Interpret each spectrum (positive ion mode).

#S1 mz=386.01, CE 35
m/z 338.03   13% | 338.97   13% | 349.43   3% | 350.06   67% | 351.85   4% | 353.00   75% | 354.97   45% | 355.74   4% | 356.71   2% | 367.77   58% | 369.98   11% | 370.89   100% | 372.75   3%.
Likely inorganic or metal-containing ion. It comes off at 19.6 min.

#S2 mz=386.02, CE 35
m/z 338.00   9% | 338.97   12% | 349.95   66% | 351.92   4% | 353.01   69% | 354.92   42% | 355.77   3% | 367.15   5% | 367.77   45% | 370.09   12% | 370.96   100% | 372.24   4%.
Likely inorganic or metal-containing ion. It comes off at 19.6 min.

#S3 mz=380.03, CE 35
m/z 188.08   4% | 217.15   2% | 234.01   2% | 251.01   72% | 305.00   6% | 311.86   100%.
Likely inorganic or metal-containing ion. This scan alone may not settle the call. The spectrum may be mixed. It comes off at 20.2 min.

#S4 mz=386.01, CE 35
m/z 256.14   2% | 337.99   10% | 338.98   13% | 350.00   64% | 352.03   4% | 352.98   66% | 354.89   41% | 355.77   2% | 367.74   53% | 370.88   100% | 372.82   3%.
Likely inorganic or metal-containing ion. It comes off at 20.4 min.

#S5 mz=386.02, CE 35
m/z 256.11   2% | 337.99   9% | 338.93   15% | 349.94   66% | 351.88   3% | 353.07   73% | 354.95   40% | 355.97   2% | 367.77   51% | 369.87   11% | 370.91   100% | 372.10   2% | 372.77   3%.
Likely inorganic or metal-containing ion. It comes off at 20.4 min.

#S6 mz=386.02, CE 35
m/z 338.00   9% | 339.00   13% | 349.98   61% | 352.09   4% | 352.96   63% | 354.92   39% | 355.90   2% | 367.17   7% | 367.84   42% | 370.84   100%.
Likely inorganic or metal-containing ion. It comes off at 20.4 min.

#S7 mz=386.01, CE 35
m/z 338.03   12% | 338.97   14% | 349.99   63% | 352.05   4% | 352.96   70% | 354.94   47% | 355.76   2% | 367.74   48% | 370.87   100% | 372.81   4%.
Likely inorganic or metal-containing ion. It comes off at 20.5 min.

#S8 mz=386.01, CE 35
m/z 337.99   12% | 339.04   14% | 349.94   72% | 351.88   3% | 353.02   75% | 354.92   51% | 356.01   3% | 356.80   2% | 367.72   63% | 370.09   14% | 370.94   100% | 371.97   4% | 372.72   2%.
Likely inorganic or metal-containing ion. It comes off at 20.5 min.

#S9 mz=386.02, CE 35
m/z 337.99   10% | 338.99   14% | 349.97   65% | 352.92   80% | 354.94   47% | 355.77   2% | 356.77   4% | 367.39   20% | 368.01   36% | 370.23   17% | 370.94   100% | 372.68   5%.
Likely inorganic or metal-containing ion. It comes off at 20.5 min.

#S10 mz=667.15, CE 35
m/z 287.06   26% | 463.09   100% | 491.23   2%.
Best ion formula, uncertain: C29H31O18+. It comes off at 20.6 min.

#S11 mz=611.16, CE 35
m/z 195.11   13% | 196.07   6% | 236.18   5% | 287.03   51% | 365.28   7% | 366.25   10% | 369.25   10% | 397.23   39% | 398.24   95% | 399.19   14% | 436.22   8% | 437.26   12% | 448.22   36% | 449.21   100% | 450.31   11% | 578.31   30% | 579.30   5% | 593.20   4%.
Best ion formula, uncertain: C27H31O16+. This scan alone may not settle the call. It comes off at 21.2 min.

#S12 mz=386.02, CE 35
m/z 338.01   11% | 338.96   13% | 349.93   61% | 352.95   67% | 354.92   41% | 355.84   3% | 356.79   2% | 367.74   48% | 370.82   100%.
Likely inorganic or metal-containing ion. It comes off at 21.6 min.

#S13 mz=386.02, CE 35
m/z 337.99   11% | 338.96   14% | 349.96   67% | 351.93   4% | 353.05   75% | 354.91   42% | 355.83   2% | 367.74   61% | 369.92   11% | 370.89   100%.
Likely inorganic or metal-containing ion. It comes off at 21.7 min.

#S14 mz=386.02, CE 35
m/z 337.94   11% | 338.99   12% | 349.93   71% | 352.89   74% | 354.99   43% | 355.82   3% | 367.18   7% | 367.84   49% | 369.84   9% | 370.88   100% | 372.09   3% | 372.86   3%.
Likely inorganic or metal-containing ion. It comes off at 21.7 min.

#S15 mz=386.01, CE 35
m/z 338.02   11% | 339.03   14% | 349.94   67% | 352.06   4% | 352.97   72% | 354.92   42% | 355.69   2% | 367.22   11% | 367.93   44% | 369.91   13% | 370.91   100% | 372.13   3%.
Likely inorganic or metal-containing ion. It comes off at 21.8 min.

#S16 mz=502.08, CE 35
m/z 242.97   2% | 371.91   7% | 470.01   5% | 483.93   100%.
Likely inorganic or metal-containing ion. It comes off at 21.8 min.

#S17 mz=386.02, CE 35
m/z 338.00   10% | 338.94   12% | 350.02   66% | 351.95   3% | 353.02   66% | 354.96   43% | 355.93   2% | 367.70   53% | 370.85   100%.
Likely inorganic or metal-containing ion. It comes off at 21.9 min.

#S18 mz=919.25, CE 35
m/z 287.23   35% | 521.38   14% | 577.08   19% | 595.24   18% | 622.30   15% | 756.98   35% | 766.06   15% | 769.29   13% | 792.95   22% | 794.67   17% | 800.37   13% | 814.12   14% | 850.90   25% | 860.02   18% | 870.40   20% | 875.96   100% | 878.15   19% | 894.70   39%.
Best ion formula, uncertain: C42H47O23+. This scan alone may not settle the call. It comes off at 22.5 min.

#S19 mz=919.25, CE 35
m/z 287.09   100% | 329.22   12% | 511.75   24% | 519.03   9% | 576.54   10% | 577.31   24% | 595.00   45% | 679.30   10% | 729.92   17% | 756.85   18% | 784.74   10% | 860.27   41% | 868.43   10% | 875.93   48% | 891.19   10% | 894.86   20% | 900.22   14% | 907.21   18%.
Best ion formula, uncertain: C42H47O23+. This scan alone may not settle the call. It comes off at 22.5 min.

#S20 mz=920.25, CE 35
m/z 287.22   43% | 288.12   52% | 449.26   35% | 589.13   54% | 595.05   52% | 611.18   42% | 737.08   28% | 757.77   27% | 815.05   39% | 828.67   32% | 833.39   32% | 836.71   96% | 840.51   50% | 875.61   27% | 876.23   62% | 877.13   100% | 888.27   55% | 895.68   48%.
Best ion formula, uncertain: C42H47O23+. What was isolated is the M+1 isotope of that ion. It comes off at 22.5 min.

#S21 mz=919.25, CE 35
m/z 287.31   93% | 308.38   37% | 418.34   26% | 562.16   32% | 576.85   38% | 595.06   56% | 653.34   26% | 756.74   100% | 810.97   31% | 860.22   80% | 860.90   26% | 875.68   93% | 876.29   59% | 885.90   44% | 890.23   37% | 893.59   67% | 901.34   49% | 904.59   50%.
Best ion formula, uncertain: C42H47O23+. This scan alone may not settle the call. It comes off at 22.6 min.

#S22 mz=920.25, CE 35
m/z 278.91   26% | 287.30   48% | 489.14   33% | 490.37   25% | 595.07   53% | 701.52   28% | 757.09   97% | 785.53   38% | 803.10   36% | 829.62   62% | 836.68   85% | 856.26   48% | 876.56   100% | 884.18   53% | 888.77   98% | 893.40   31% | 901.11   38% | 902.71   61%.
Best ion formula, uncertain: C42H47O23+. What was isolated is the M+1 isotope of that ion. It comes off at 22.6 min.

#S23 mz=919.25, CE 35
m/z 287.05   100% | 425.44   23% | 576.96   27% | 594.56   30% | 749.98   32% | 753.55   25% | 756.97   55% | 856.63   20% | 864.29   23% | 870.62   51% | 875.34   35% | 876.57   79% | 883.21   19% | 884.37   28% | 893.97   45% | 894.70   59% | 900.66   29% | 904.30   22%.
Best ion formula, uncertain: C42H47O23+. This scan alone may not settle the call. It comes off at 22.6 min.

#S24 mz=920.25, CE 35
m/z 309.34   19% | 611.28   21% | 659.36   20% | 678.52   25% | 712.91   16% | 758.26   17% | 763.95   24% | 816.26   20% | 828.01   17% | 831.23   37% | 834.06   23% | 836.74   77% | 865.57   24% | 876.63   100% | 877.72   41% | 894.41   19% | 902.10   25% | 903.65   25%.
Best ion formula, uncertain: C42H47O23+. What was isolated is the M+1 isotope of that ion. It comes off at 22.6 min.

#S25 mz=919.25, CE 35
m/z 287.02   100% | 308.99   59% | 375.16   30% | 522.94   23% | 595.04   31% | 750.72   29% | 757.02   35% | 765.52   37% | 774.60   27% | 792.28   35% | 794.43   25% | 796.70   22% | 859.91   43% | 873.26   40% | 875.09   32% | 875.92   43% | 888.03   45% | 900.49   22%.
Best ion formula, uncertain: C42H47O23+. This scan alone may not settle the call. It comes off at 22.6 min.

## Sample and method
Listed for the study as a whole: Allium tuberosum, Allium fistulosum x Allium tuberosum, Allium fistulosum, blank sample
Instrument: LTQ-FT (Thermo Fisher Scientific)
Sample metadata: cultivar: Nissatonegi; organism: Allium fistulosum; tissue: leaf
Data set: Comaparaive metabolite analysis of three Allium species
